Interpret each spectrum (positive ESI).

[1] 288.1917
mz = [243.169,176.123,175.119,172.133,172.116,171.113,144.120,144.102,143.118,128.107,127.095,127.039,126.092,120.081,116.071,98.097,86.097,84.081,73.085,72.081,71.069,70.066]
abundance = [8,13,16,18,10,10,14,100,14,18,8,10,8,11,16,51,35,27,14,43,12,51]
ann = ["","","","C9H18NO2+","","C8H15N2O2+","","C7H14NO2+","C7H15N2O+","C7H14NO+","","C6H7O3+","C7H12NO+","C8H10N+","C5H10NO2+","C6H12N+","C5H12N+","C5H10N+","","C4H10N+","","C4H8N+"]
Annotation: C13H26N3O4+; most likely C13H25N3O4 as [M+H]+. No structure assigned. (p = 0.83). Observed at 446 s.

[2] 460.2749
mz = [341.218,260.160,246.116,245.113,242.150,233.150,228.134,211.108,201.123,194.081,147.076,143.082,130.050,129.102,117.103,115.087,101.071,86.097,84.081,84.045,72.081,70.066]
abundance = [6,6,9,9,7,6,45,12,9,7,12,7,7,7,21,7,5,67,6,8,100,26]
ann = ["C16H29N4O4+","C11H22N3O4+","","C10H17N2O5+","C11H20N3O3+","C10H21N2O4+","C10H18N3O3+","C10H15N2O3+","C9H17N2O3+","C10H12NO3+","C5H11N2O3+","C6H11N2O2+","C5H8NO3+","C6H13N2O+","C5H13N2O+","C5H11N2O+","C4H9N2O+","C5H12N+","C5H10N+","C4H6NO+","C4H10N+","C4H8N+"]
Annotation: Tentative composition C20H38N5O7+. A better scan would help confirm this. (p = 0.69). Observed at 454 s.

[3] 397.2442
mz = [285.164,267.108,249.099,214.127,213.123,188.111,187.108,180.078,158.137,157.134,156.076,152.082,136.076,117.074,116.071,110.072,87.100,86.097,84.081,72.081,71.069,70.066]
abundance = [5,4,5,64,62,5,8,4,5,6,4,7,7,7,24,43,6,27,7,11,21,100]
ann = ["","","","","C10H17N2O3+","","C8H15N2O3+","C8H10N3O2+","","C8H17N2O+","C6H10N3O2+","C7H10N3O+","C8H10NO+","","C5H10NO2+","C5H8N3+","","C5H12N+","C5H10N+","C4H10N+","","C4H8N+"]
Annotation: Tentative composition C19H33N4O5+. This ion alone may not settle the call. (p = 0.90). Observed at 451 s.

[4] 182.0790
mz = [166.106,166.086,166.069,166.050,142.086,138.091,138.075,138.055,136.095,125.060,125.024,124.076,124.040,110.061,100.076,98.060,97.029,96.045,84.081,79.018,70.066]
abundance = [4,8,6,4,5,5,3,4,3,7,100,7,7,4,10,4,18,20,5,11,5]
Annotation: C7H13NNaO3+; most likely C7H13NO3 as [M+Na]+. No structure assigned. Observed at 454 s.

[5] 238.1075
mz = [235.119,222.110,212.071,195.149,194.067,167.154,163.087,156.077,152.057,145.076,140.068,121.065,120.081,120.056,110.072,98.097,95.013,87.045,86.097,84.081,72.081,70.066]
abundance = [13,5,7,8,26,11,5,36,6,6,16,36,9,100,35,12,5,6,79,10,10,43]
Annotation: Tentative composition C12H16NO4+. This spectrum alone may not be enough to confirm it. Observed at 443 s.

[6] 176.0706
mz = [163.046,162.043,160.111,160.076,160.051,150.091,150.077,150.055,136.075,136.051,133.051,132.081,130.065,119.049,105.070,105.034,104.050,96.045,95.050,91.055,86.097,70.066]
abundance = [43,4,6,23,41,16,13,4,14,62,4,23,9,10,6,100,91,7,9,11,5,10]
ann = ["","","","","","","","C8H8NO2+ loss of C2H2","","","","C9H10N+ loss of CO2","C9H8N+ loss of CH2O2","C8H7O+ loss of C2H3NO","C8H9+ loss of C2HNO2","C7H5O+ loss of C3H5NO","C7H6N+ loss of C3H4O2","C5H6NO+ loss of C5H4O","C6H7O+ loss of C4H3NO","C7H7+ loss of C3H3NO2","",""]
Annotation: Tentative composition C10H10NO2+. (p = 0.86). Observed at 453 s.

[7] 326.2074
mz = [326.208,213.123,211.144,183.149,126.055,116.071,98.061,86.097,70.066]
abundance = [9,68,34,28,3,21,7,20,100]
ann = ["C16H28N3O4+ (precursor)","C10H17N2O3+","C11H19N2O2+","C10H19N2O+","","C5H10NO2+","C5H8NO+","C5H12N+","C4H8N+"]
Annotation: [M+H]+ of C16H27N3O4; a weak lead is Ile-Pro-Pro, CCC(C)C(N)C(=O)N1CCCC1C(=O)N1CCCC1C(=O)O or something close to it. Class: Polypeptides. (p = 0.57). Observed at 443 s.
Ranked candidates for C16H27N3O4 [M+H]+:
- Ile-Pro-Pro, CCC(C)C(N)C(=O)N1CCCC1C(=O)N1CCCC1C(=O)O, p=0.57
- Leu-Pro-Pro, CC(C)CC(N)C(=O)N1CCCC1C(=O)N1CCCC1C(=O)O, p=0.13
- something else, p=0.30

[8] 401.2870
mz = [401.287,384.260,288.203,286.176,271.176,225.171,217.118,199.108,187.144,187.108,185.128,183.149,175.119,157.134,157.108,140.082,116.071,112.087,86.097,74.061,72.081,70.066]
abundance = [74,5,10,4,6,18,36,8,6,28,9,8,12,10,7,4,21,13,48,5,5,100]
ann = ["C18H37N6O4+ (precursor)","C18H34N5O4+ loss of NH3","C12H26N5O3+","","C12H23N4O3+","C11H21N4O+","C9H17N2O4+","C9H15N2O3+","C9H19N2O2+","C8H15N2O3+","C9H17N2O2+","C10H19N2O+","C6H15N4O2+","C8H17N2O+","C6H13N4O+","","C5H10NO2+","C5H10N3+","C5H12N+","C3H8NO+","C4H10N+","C4H8N+"]
Annotation: [M+H]+ of C18H36N6O4; a weak lead is Arg-Ile-Ile, CCC(C)C(NC(=O)C(NC(=O)C(N)CCCN=C(N)N)C(C)CC)C(=O)O or something close to it. (p = 0.52). Observed at 451 s.
Ranked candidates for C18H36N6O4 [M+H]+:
- Arg-Ile-Ile, CCC(C)C(NC(=O)C(NC(=O)C(N)CCCN=C(N)N)C(C)CC)C(=O)O, p=0.11
- Arg-Leu-Ile, CCC(C)C(NC(=O)C(CC(C)C)NC(=O)C(N)CCCN=C(N)N)C(=O)O, p=0.05
- Arg-Leu-Leu, CC(C)CC(NC(=O)C(CC(C)C)NC(=O)C(N)CCCN=C(N)N)C(=O)O, p=0.04
- Arg-Ile-Leu, CCC(C)C(NC(=O)C(N)CCCN=C(N)N)C(=O)NC(CC(C)C)C(=O)O, p=0.04
- something else, p=0.76

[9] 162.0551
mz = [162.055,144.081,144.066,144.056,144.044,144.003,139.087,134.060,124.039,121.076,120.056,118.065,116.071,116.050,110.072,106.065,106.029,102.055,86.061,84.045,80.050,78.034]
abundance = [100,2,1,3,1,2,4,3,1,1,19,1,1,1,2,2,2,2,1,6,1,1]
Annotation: Tentative composition C9H8NO2+. Observed at 451 s.

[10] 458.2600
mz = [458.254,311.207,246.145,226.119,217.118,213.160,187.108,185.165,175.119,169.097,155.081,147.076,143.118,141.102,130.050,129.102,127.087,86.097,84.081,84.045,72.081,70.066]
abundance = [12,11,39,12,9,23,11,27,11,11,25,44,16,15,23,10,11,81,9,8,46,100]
ann = ["","","C10H20N3O4+","C10H16N3O3+","C9H17N2O4+","C11H21N2O2+","C8H15N2O3+","C10H21N2O+","C6H15N4O2+","C8H13N2O2+","C7H11N2O2+","C5H11N2O3+","C7H15N2O+","C7H13N2O+","C5H8NO3+","C6H13N2O+","C6H11N2O+","C5H12N+","C5H10N+","C4H6NO+","C4H10N+","C4H8N+"]
Annotation: Tentative composition C20H36N5O7+. A better scan would help confirm this. (p = 0.68). Observed at 453 s.

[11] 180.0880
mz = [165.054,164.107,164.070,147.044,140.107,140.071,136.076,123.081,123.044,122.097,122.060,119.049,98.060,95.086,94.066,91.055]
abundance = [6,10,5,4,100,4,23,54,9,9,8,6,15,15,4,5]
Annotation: Tentative composition C7H10N5O+. A better scan would help confirm this. Some main peaks are unassigned, so the spectrum may be mixed. Observed at 452 s.

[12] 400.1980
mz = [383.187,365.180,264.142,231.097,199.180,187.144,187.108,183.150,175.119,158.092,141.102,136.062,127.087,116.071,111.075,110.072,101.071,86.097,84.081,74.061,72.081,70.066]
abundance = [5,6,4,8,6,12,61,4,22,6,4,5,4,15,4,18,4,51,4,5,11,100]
ann = ["","","","","","C9H19N2O2+","C8H15N2O3+","C10H19N2O+","C6H15N4O2+","C6H12N3O2+","C7H13N2O+","C5H6N5+","C6H11N2O+","C5H10NO2+","","C5H8N3+","C4H9N2O+","C5H12N+","C5H10N+","C3H8NO+","C4H10N+","C4H8N+"]
Annotation: Tentative composition C20H26N5O4+. (p = 0.58). Observed at 445 s.

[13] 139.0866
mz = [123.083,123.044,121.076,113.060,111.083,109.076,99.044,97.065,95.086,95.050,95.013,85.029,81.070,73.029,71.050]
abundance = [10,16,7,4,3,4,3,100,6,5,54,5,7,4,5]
ann = ["","","C7H9N2+ loss of H2O","","","","","C6H9O+ loss of CH2N2","","C6H7O+ loss of CH4N2","","","C6H9+ loss of CH2N2O","","C4H7O+ loss of C3H4N2"]
Annotation: Tentative composition C7H11N2O+. (p = 0.79). Observed at 448 s.

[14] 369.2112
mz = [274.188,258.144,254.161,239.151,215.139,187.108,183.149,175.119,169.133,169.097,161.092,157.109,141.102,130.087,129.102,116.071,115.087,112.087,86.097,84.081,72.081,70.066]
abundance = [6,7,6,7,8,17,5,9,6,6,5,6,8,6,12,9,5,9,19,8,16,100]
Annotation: Small ions: 169.097 C8H13N2O2+, 161.092 C6H13N2O3+, 157.109 C6H13N4O+, 141.102 C7H13N2O+, 130.087 C6H12NO2+, 129.102 C6H13N2O+, 116.071 C5H10NO2+, 115.087 C5H11N2O+, 112.087 C5H10N3+, 86.097 C5H12N+, 84.081 C5H10N+, 72.081 C4H10N+. Possible markers: 86.097 (leucine or isoleucine immonium). Observed at 444 s.

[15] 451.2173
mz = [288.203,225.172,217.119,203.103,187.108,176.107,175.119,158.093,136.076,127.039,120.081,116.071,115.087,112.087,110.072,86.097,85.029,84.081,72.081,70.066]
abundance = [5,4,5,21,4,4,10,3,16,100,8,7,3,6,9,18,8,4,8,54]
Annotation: Small ions: 136.076 C8H10NO+, 127.039 C6H7O3+, 120.081 C8H10N+, 116.071 C5H10NO2+, 112.087 C5H10N3+, 110.072 C5H8N3+, 86.097 C5H12N+, 85.029 C4H5O2+, 72.081 C4H10N+. Possible markers: 136.076 (tyrosine immonium), 86.097 (leucine or isoleucine immonium). Observed at 445 s.

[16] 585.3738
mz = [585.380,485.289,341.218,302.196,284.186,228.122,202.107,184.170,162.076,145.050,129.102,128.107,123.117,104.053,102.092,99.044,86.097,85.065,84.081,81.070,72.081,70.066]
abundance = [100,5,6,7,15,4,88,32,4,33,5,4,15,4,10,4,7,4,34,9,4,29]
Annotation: Small ions: 129.102 C6H13N2O+, 123.117 C9H15+, 102.092 C5H12NO+, 86.097 C5H12N+, 84.081 C5H10N+, 81.070 C6H9+, 70.066 C4H8N+. Possible markers: 84.081 (lysine or pipecolate immonium), 70.066 (proline immonium). Observed at 452 s.

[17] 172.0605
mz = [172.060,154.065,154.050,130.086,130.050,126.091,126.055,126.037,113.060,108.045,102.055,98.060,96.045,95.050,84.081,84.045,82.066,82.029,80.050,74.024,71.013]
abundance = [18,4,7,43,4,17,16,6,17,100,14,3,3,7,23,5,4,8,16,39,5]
ann = ["C7H10NO4+ (precursor)","","C7H8NO3+ loss of H2O","","","","C6H8NO2+ loss of CH2O2","","C6H9O2+ loss of CHNO2","C6H6NO+ loss of CH2O2 + H2O","C4H8NO2+ loss of C3H2O2","","","C6H7O+ loss of CH3NO3","C5H10N+ loss of C2O4","C4H6NO+ loss of C3H4O3","","C4H4NO+ loss of C3H6O3","C5H6N+ loss of C2H4O4","C2H4NO2+ loss of C5H6O2","C3H3O2+"]
Annotation: C7H10NO4+; most likely C7H9NO4 as [M+H]+. No structure assigned. (p = 0.83). Observed at 447 s.

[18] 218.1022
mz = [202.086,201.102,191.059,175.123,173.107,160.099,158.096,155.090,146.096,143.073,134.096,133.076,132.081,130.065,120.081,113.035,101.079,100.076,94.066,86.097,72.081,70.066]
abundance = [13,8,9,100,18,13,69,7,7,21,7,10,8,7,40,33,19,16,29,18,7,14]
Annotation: Tentative composition C9H16NO5+. This ion alone may not settle the call. Some main peaks are unassigned, so the spectrum may be mixed. Observed at 446 s.

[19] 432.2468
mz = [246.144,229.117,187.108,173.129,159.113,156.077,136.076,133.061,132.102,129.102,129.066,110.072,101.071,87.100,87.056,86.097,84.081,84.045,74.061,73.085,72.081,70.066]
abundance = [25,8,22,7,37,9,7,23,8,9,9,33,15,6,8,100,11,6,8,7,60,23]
ann = ["","","C8H15N2O3+","C8H17N2O2+","C7H15N2O2+","C6H10N3O2+","C8H10NO+","C4H9N2O3+","C6H14NO2+","C6H13N2O+","C5H9N2O2+","C5H8N3+","C4H9N2O+","","C3H7N2O+","C5H12N+","C5H10N+","C4H6NO+","C3H8NO+","","C4H10N+","C4H8N+"]
Annotation: Tentative composition C18H34N5O7+. A better scan would help confirm this. (p = 0.58). Observed at 447 s.

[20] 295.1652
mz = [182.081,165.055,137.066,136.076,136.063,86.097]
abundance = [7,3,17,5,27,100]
ann = ["C9H12NO3+","","","C8H10NO+","C7H8N2O+•","C5H12N+"]
Annotation: [M+H]+ of C15H22N2O4; a weak lead is H-Leu-Tyr-OH, CC(C)CC(N)C(=O)NC(Cc1ccc(O)cc1)C(=O)O or something close to it. (p = 0.63). Observed at 447 s.
Ranked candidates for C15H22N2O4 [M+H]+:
- H-Leu-Tyr-OH, CC(C)CC(N)C(=O)NC(Cc1ccc(O)cc1)C(=O)O, p=0.63
- Ile-Tyr, CCC(C)C(N)C(=O)NC(Cc1ccc(O)cc1)C(=O)O, p=0.11
- something else, p=0.26

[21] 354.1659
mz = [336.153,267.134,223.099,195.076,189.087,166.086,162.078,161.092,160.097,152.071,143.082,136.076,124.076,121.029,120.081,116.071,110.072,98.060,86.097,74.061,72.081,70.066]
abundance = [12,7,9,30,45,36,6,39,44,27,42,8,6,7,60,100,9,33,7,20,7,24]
ann = ["","C13H19N2O4+ loss of C3H5NO2","","C9H11N2O3+","C7H13N2O4+","C9H12NO2+","","C6H13N2O3+","C7H14NO3+","C8H10NO2+","C6H11N2O2+","C8H10NO+","C7H10NO+","C7H5O2+","C8H10N+","C5H10NO2+","C5H8N3+","C5H8NO+","C5H12N+","C3H8NO+","C4H10N+","C4H8N+"]
Annotation: [M+H]+ of C16H23N3O6; probably Ser-Thr-Phe, CC(O)C(NC(=O)C(N)CO)C(=O)NC(Cc1ccccc1)C(=O)O or a near isomer. (p = 0.71). Observed at 448 s.
Ranked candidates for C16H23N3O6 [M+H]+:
- Ser-Thr-Phe, CC(O)C(NC(=O)C(N)CO)C(=O)NC(Cc1ccccc1)C(=O)O, p=0.71
- something else, p=0.29

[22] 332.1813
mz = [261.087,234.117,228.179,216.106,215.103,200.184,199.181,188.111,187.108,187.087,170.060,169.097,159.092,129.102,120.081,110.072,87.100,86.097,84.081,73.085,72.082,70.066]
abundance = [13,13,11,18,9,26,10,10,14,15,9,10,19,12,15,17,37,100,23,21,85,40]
ann = ["","","","","C9H15N2O4+","","C11H23N2O+","","C8H15N2O3+","C11H11N2O+","C11H8NO+","C8H13N2O2+","C10H11N2+","C6H13N2O+","C8H10N+","C5H8N3+","","C5H12N+","C5H10N+","","C4H10N+","C4H8N+"]
Annotation: C14H26N3O6+; most likely C14H25N3O6 as [M+H]+. No structure assigned. A better scan would help confirm this. (p = 0.71). Observed at 449 s.

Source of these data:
Source: Streptomyces scabies
Acquired on: Q Exactive
Study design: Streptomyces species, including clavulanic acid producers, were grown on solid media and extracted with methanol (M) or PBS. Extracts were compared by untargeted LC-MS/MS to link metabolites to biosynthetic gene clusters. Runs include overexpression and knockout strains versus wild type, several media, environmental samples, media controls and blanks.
Sample: medium: MYM; extract: methanol; genotype: knockout
Project: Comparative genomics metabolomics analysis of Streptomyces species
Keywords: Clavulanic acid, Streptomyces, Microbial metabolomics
